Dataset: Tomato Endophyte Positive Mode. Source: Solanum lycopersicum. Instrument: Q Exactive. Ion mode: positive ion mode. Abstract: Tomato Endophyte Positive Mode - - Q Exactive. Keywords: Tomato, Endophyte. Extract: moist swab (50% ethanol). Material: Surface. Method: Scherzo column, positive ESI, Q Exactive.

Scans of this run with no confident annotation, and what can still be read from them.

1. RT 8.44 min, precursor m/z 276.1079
70.0655   38
81.0338   26
84.0447   69 [C4H6NO+]
88.0759   155 [C4H10NO+]
96.0446   113 [C5H6NO+]
97.0285   31
97.1013   25
98.0603   75 [C5H8NO+]
99.0442   10
105.0702   11
106.0865   224 [C4H12NO2+]
109.0288   41 [C6H5O2+]
126.0552   209 [C6H8NO2+]
127.0391   21
138.0552   1000 [C7H8NO2+]
144.0658   233 [C6H10NO3+]
168.0659   136 [C8H10NO3+]
186.0765   88 [C8H12NO4+ (loss of C3H6O3)]
215.1286   64
240.1598   28
258.1700   84
What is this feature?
Likely N-Acetylmuramic Acid, CC(=O)NC1C(O)OC(CO)C(O)C1OC(C)C(=O)O or a close isomer (C11H19NO8, [M+H-H2O]+). Likely class: Organooxygen compounds.
Possible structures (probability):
  N-Acetylmuramic Acid, CC(=O)NC1C(O)OC(CO)C(O)C1OC(C)C(=O)O as [M+H-H2O]+, p=0.38
  CC(O)=NC1C2OCC(O2)C(O)C1OC(C)C(=O)O as [M+H]+, p=0.13
  something else, p=0.49

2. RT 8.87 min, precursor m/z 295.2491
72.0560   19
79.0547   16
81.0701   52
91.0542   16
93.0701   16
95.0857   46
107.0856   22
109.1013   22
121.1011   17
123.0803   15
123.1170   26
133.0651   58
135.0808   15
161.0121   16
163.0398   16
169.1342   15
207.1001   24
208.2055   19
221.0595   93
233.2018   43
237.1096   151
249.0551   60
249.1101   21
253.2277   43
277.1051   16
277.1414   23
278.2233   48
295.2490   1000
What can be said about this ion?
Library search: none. Formula: undetermined. Neutral losses: NH3 to 278.2233. By mass alone: 169.1342 C9H17N2O+, 95.0857 C7H11+, 93.0701 C7H9+, 91.0542 C7H7+, 81.0701 C6H9+, 79.0547 C6H7+.

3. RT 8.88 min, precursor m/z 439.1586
81.0701   34
86.0966   74
100.0395   16
123.1169   16
163.0389   17
185.1287   17
202.1068   12
203.0527   56 [C6H12NaO6+]
237.0084   11
238.2166   36
337.2494   13
351.2163   11
421.1476   1000 [C19H26NaO9+ (loss of H2O)]
439.1581   238 [C19H28NaO10+ (precursor)]
What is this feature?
Best ion formula, uncertain: C19H28NaO10+.
